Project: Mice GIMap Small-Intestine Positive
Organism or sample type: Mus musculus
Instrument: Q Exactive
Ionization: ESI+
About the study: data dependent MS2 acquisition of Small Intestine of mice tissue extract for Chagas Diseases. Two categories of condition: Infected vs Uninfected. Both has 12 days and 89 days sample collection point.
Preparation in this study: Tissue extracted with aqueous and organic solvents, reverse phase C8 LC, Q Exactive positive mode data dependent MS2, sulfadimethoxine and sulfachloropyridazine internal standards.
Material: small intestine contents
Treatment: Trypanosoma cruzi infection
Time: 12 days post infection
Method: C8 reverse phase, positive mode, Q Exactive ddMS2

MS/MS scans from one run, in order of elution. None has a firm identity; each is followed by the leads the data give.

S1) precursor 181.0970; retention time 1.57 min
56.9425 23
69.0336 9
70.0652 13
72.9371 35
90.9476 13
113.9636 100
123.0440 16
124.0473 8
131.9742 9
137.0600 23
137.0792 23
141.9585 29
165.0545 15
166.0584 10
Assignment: Ion formula probably C9H13N2O2+. This spectrum alone may not be enough to confirm it. Much of the strong signal is not assigned to this ion.

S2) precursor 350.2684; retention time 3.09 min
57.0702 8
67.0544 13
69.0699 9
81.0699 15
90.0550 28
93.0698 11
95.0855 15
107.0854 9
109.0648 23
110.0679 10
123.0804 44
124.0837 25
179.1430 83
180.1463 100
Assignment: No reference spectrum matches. No formula scored well. Fragments with one fitting formula: 123.0804 C8H11O+, 109.0648 C7H9O+, 107.0854 C8H11+, 95.0855 C7H11+, 93.0698 C7H9+, 90.0550 C3H8NO2+, 81.0699 C6H9+, 69.0699 C5H9+, 67.0544 C5H7+, 57.0702 C4H9+.

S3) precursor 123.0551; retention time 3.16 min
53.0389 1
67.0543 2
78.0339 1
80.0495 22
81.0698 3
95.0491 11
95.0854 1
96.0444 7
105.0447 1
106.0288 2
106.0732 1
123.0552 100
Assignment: [M+H]+ of C6H6N2O; a weak lead is Nicotinamide, NC(=O)c1cccnc1 or something close to it. (p = 0.67).
Structure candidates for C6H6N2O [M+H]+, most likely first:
  41% Nicotinamide, NC(=O)c1cccnc1
  59% not listed
Peak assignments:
  53.0389: C4H5+ (loss of C2H2N2O)
  67.0543: C5H7+ (loss of CN2O)
  78.0339: C5H4N+ (loss of CH3NO)
  80.0495: C5H6N+ (loss of HNCO)
  96.0444: C5H6NO+ (loss of HCN)
  106.0288: C6H4NO+ (loss of NH3)
  123.0552: precursor

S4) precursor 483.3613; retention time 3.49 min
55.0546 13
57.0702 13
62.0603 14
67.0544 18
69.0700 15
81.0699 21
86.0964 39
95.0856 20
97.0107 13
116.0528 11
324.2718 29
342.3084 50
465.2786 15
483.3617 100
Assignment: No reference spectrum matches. No formula scored well. Fragments with one fitting formula: 95.0856 C7H11+, 86.0964 C5H12N+, 81.0699 C6H9+, 69.0700 C5H9+, 67.0544 C5H7+, 62.0603 C2H8NO+, 57.0702 C4H9+, 55.0546 C4H7+. Often a marker: 86.0964 (leucine or isoleucine immonium); isomers are possible.

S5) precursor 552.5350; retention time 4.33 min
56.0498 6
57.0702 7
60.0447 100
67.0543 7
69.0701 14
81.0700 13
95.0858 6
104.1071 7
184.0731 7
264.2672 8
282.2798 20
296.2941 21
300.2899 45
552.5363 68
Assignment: Ion C35H70NO3+, likely [M+H-H2O]+ of C35H71NO4; structure open. Likely class: Sphingolipids. (p = 0.87).
Peak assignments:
  56.0498: C3H6N+
  57.0702: C4H9+
  60.0447: C2H6NO+
  67.0543: C5H7+
  69.0701: C5H9+
  81.0700: C6H9+
  95.0858: C7H11+
  104.1071: C5H14NO+
  282.2798: C18H36NO+
  296.2941: C19H38NO+
  300.2899: C18H38NO2+
  552.5363: precursor

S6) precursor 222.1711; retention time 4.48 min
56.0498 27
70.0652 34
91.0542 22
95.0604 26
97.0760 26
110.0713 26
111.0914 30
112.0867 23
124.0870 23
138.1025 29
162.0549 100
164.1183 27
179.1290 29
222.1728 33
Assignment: Ion C11H20N5+, likely [M+H]+ of C11H19N5; structure open. (p = 0.83).
Peak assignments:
  56.0498: C3H6N+
  70.0652: C4H8N+
  91.0542: C7H7+
  95.0604: C5H7N2+
  97.0760: C5H9N2+
  110.0713: C5H8N3+
  111.0914: C6H11N2+
  112.0867: C5H10N3+
  124.0870: C6H10N3+ (loss of C5H10N2)
  138.1025: C7H12N3+ (loss of C4H8N2)
  164.1183: C9H14N3+ (loss of C2H6N2)
  179.1290: C9H15N4+ (loss of C2H5N)
  222.1728: precursor

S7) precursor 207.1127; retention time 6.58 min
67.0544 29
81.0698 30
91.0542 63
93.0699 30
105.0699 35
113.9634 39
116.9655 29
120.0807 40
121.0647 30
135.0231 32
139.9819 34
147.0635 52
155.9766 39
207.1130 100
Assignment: Ion formula probably C11H15N2O2+. (p = 0.86).
Peak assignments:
  67.0544: C5H7+
  81.0698: C6H9+
  91.0542: C7H7+
  93.0699: C7H9+
  105.0699: C8H9+
  120.0807: C8H10N+ (loss of C3H5NO2)
  121.0647: C8H9O+ (loss of C3H6N2O)
  207.1130: precursor

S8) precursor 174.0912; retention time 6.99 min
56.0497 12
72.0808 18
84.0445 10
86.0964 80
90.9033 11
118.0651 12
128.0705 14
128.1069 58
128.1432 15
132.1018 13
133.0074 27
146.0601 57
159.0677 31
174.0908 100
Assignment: Ion formula probably C11H12NO+.

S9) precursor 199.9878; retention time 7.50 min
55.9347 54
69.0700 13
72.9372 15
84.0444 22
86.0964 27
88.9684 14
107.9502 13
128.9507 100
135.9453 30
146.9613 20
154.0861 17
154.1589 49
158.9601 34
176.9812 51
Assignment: Likely iron adduct ion: FeC5H8N2O3+. (p = 0.95)
